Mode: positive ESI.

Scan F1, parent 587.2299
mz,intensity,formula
121.1012,14,C9H13+
455.2228,69,
483.2173,162,
500.2213,40,
511.2115,156,C33H27N4O2+ (loss of C2H4O3)
527.2070,82,C33H27N4O3+ (loss of C2H4O2)
543.2379,63,C34H31N4O3+ (loss of CO2)
587.2273,999,C35H31N4O5+ (precursor)
Assignment: Ion formula probably C35H31N4O5+. A better scan would help confirm this. Confidence 0.72. Observed at 17.1 min.
Structure candidates for C35H30N4O5 [M+H]+, most likely first: C=CC1=C(C)c2cc3[nH]c(c(C=CC(=O)O)c3C)c3c4nc(cc5[nH]c(cc1n2)c(C)c5C=C)C(C)=C4C(=O)C3C(=O)OC: 27%; not listed: 73%

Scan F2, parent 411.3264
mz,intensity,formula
81.0702,49,C6H9+
145.1019,86,C11H13+
173.0966,999,C12H13O+
175.1120,177,C12H15O+
191.1066,742,C12H15O2+
411.3260,676,C28H43O2+ (precursor)
Assignment: Ion formula C28H43O2+; adduct and structure open. Likely class: Steroids and steroid derivatives. Confidence 1.00. Observed at 17.0 min.
Structure candidates, most likely first: Ergosterol peroxide, CC(C)C(C)C=CC(C)C1CCC2C1(C)CCC1C23C=CC2(CC(O)CCC12C)OO3 as [M+H-H2O]+: 26%; C=C(CCC(C)C1CCC2C3=C(CCC21C)C1(C)CCC(O)CC1=CC3=O)C(C)C as [M+H]+ (in silico): 12%; not listed: 62%

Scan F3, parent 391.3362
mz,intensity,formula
81.0701,121,C6H9+
95.0857,105,C7H11+
109.1011,89,C8H13+
157.1011,806,C12H13+
159.1168,263,C12H15+
183.1172,49,C14H15+
197.1324,75,C15H17+
211.1481,52,C16H19+
391.3355,999,C29H43+ (precursor)
Assignment: Ion formula probably C29H43+. Another ion of the same compound would help confirm this. Confidence 0.76. Observed at 17.8 min.

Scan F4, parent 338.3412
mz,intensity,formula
69.0702,58,C5H9+
71.0859,26,C5H11+
79.0544,26,C6H7+
81.0703,60,C6H9+
83.0858,134,C6H11+
86.0604,28,C4H8NO+
93.0702,50,C7H9+
95.0858,79,C7H11+
97.1014,114,C7H13+
100.0760,58,C5H10NO+
107.0859,42,C8H11+
109.1014,46,C8H13+
111.1170,45,C8H15+
114.0916,56,C6H12NO+
121.1014,52,C9H13+
123.1170,24,C9H15+
125.0964,26,C8H13O+
128.1071,29,C7H14NO+
135.1171,49,C10H15+
139.1121,19,C9H15O+
142.1230,22,C8H16NO+
149.1323,32,C11H17+
156.1385,15,C9H18NO+
163.1486,17,C12H19+
170.1535,16,C10H20NO+
184.1695,17,C11H22NO+
198.1854,16,C12H24NO+
212.2008,17,C13H26NO+
226.2169,18,C14H28NO+
240.2317,17,C15H30NO+ (loss of C7H14)
254.2479,18,C16H32NO+ (loss of C6H12)
268.2640,16,C17H34NO+ (loss of C5H10)
282.2794,14,C18H36NO+ (loss of C4H8)
303.3046,77,C22H39+ (loss of H2O + NH3)
321.3151,189,C22H41O+ (loss of NH3)
338.3416,999,C22H44NO+ (precursor)
Assignment: C22H44NO+; most likely C22H43NO as [M+H]+. No structure assigned. Likely class: Fatty Acyls. Confidence 0.96. Observed at 19.0 min.

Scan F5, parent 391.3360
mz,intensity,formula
81.0700,95,C6H9+
95.0861,117,C7H11+
121.1006,57,C9H13+
142.0777,80,
157.1013,858,C12H13+
159.1169,246,C12H15+
197.1326,48,C15H17+
391.3347,999,C29H43+ (precursor)
Assignment: Ion formula probably C29H43+. Another ion of the same compound would help confirm this. Confidence 0.76. Observed at 18.0 min.

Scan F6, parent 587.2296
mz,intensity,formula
119.0852,8,
455.2226,113,
483.2174,217,
496.1921,26,C34H26NO3+ (loss of CH5N3O2)
500.2197,54,
511.2123,191,C33H27N4O2+ (loss of C2H4O3)
527.2083,103,C33H27N4O3+ (loss of C2H4O2)
543.2386,80,C34H31N4O3+ (loss of CO2)
587.2271,999,C35H31N4O5+ (precursor)
Assignment: Ion formula probably C35H31N4O5+. A better scan would help confirm this. Confidence 0.73. Observed at 17.2 min.
Structure candidates for C35H30N4O5 [M+H]+, most likely first: C=CC1=C(C)c2cc3[nH]c(c(C=CC(=O)O)c3C)c3c4nc(cc5[nH]c(cc1n2)c(C)c5C=C)C(C)=C4C(=O)C3C(=O)OC: 27%; not listed: 73%

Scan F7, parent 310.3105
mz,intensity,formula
69.0704,98,C5H9+
81.0700,86,C6H9+
83.0859,178,C6H11+
95.0861,119,C7H11+
97.1015,163,C7H13+
109.1015,71,C8H13+
114.0916,84,C6H12NO+
135.1171,64,C10H15+
149.1326,33,C11H17+
163.1490,28,C12H19+
184.1694,21,C11H22NO+
254.2475,23,C16H32NO+ (loss of C4H8)
275.2736,103,C20H35+ (loss of H2O + NH3)
293.2840,170,C20H37O+ (loss of NH3)
310.3098,999,C20H40NO+ (precursor)
Assignment: Tentatively the lipid FA 20:1 amide (C20H39NO, [M+H]+). Confidence 0.51. Observed at 17.4 min.

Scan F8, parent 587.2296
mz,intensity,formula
121.1011,15,C9H13+
455.2233,100,
483.2169,219,
500.2196,57,
511.2123,209,C33H27N4O2+ (loss of C2H4O3)
527.2077,105,C33H27N4O3+ (loss of C2H4O2)
543.2390,73,C34H31N4O3+ (loss of CO2)
587.2270,999,C35H31N4O5+ (precursor)
Assignment: Ion formula probably C35H31N4O5+. A better scan would help confirm this. Confidence 0.73. Observed at 17.1 min.
Structure candidates for C35H30N4O5 [M+H]+, most likely first: C=CC1=C(C)c2cc3[nH]c(c(C=CC(=O)O)c3C)c3c4nc(cc5[nH]c(cc1n2)c(C)c5C=C)C(C)=C4C(=O)C3C(=O)OC: 27%; not listed: 73%

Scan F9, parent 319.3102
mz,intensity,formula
81.0701,18,C6H9+
135.0920,48,C8H11N2+
221.2014,259,C14H25N2+ (loss of C7H14)
235.2167,235,C15H27N2+ (loss of C6H12)
319.3102,999,C21H39N2+ (precursor)
Assignment: Ion formula probably C21H39N2+. Confidence 0.71. Observed at 19.0 min.

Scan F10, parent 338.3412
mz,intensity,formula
67.0546,17,C5H7+
69.0702,72,C5H9+
71.0858,29,C5H11+
72.0810,18,C4H10N+
81.0701,66,C6H9+
83.0858,149,C6H11+
86.0604,35,C4H8NO+
93.0702,63,C7H9+
95.0858,84,C7H11+
97.1015,121,C7H13+
100.0760,65,C5H10NO+
107.0856,50,C8H11+
109.1013,57,C8H13+
111.0806,49,C7H11O+
114.0916,59,C6H12NO+
121.1015,55,C9H13+
123.1171,24,C9H15+
125.0963,29,C8H13O+
128.1072,35,C7H14NO+
135.1172,53,C10H15+
139.1119,19,C9H15O+
142.1228,21,C8H16NO+
149.1324,32,C11H17+
156.1385,20,C9H18NO+
163.1480,17,C12H19+
170.1543,18,C10H20NO+
184.1693,19,C11H22NO+
198.1853,18,C12H24NO+
212.2011,18,C13H26NO+
226.2163,19,C14H28NO+
240.2326,17,C15H30NO+ (loss of C7H14)
254.2482,17,C16H32NO+ (loss of C6H12)
268.2634,15,C17H34NO+ (loss of C5H10)
303.3042,75,C22H39+ (loss of H2O + NH3)
321.3150,190,C22H41O+ (loss of NH3)
338.3416,999,C22H44NO+ (precursor)
Assignment: C22H44NO+; most likely C22H43NO as [M+H]+. No structure assigned. Likely class: Fatty Acyls. Confidence 0.95. Observed at 19.1 min.

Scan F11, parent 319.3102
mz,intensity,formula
135.0916,55,C8H11N2+
221.2016,279,C14H25N2+ (loss of C7H14)
235.2173,213,C15H27N2+ (loss of C6H12)
319.3107,999,C21H39N2+ (precursor)
Assignment: Ion formula probably C21H39N2+. Confidence 0.71. Observed at 19.0 min.

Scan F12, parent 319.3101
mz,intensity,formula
136.0992,49,C8H12N2+•
221.2013,234,C14H25N2+ (loss of C7H14)
235.2176,230,C15H27N2+ (loss of C6H12)
319.3106,999,C21H39N2+ (precursor)
Assignment: C21H39N2+; most likely C21H38N2 as [M+H]+. No structure assigned. Confidence 0.74. Observed at 19.1 min.

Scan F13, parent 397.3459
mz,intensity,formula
69.0706,83,C5H9+
81.0701,131,C6H9+
97.1013,168,C7H13+
107.0856,70,C8H11+
119.0858,51,C9H11+
131.0856,83,C10H11+
145.1015,104,C11H13+
157.1009,253,C12H13+
170.1902,999,
183.1167,200,C14H15+
185.1319,130,C14H17+
197.1320,197,C15H17+
211.1477,273,C16H19+
213.1638,182,C16H21+
228.2322,137,
379.3346,326,C28H43+ (loss of H2O)
397.3453,719,C28H45O+ (precursor)
Assignment: Ion formula probably C28H45O+. Confidence 0.71. Observed at 18.4 min.

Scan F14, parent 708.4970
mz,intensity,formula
104.1072,404,C5H14NO+
124.9999,52,C2H6O4P+
184.0731,999,C5H15NO4P+
708.4940,342,C40H71NO7P+ (precursor)
Assignment: Tentatively the lipid LPC 32:6 (C40H70NO7P, [M+H]+). Confidence 0.67. Observed at 18.1 min.

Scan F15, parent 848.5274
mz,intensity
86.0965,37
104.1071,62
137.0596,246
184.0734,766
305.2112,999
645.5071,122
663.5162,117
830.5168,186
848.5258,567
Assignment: Precursor loses H2O to 830.5168. Fragments with one fitting formula: 104.1071 C5H14NO+. Observed at 17.8 min.

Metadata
Organism: Orbicella faveolata
Instrument: impact II
Preparation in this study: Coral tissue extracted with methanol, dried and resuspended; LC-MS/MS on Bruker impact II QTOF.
This injection: material: coral tissue extract; setting: Looe; treatment: amoxicillin; time: Summer; health: healthy (SCTLD absent)
Title: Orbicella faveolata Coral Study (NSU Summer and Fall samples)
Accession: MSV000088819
